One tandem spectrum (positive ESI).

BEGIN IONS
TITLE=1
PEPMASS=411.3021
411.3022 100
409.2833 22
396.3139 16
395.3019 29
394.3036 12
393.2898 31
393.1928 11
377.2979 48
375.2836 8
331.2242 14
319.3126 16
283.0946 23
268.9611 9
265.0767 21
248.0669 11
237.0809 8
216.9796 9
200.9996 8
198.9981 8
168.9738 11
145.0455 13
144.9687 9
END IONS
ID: Tentative formulas, best first: C26H39N2O2+, score 0.44. Neutral losses: H2O to 393.2898, 2 H2O to 375.2836. Retention time: 113 s.

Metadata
Sample origin: Homo sapiens
Instrument: maXis
Study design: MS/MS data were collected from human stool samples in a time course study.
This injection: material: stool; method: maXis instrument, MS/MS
Project: Human Stool Study from Human Stool
